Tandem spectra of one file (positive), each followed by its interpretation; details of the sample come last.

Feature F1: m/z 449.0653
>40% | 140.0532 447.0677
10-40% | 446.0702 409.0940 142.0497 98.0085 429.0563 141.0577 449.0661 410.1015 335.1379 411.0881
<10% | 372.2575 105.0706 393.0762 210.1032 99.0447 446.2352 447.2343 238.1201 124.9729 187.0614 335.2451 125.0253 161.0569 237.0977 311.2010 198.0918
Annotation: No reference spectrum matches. No formula scored well. Mass differences fit HF to 429.0563. Small ions: 142.0497 C6H8NO3+, 105.0706 C8H9+, 99.0447 C5H7O2+. tR 200 s.

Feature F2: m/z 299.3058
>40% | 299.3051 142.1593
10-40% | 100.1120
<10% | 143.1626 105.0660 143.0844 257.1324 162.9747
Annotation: Tentatively N,N-dibutyl-2-(dibutylamino)acetamide, CCCCN(CCCC)CC(=O)N(CCCC)CCCC (C18H38N2O, [M+H]+). Estimated probability 0.53. tR 202 s.
Peak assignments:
- 299.3051 = precursor
- 142.1593 = C9H20N+
- 100.1120 = C6H14N+
Possible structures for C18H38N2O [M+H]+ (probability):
- N,N-dibutyl-2-(dibutylamino)acetamide, CCCCN(CCCC)CC(=O)N(CCCC)CCCC, p=0.53
- something else, p=0.47

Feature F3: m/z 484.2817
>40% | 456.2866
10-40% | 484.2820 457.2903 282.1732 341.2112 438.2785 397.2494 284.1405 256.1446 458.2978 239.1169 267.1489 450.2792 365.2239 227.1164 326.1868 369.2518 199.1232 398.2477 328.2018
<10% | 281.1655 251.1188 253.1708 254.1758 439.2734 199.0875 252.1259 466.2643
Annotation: Likely formula C27H37N3O5 ([M+H]+, ion C27H38N3O5+). Estimated probability 0.79. tR 207 s.
Peak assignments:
- 484.2820 = precursor
- 456.2866 = C26H38N3O4+ (loss of CO)
- 397.2494 = C24H33N2O3+ (loss of C3H5NO2)
- 369.2518 = C23H33N2O2+
- 365.2239 = C23H29N2O2+
- 341.2112 = C22H29O3+
- 328.2018 = C19H26N3O2+
- 326.1868 = C19H24N3O2+
- 282.1732 = C18H22N2O+•
- 281.1655 = C18H21N2O+
- 267.1489 = C17H19N2O+
- 256.1446 = C15H18N3O+
- 254.1758 = C14H24NO3+
- 253.1708 = C17H21N2+
- 251.1188 = C16H15N2O+
- 239.1169 = C15H15N2O+
- 227.1164 = C14H15N2O+
- 199.1232 = C13H15N2+
- 199.0875 = C12H11N2O+

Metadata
Organism or sample type: Cyanobacteria
MS platform: maXis
Study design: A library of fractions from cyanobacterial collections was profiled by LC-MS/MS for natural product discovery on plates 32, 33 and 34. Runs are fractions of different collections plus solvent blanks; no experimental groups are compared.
Dataset: Cyanobacteria Plate 32 33 34
Keywords: cyanobacterial extracts
MassIVE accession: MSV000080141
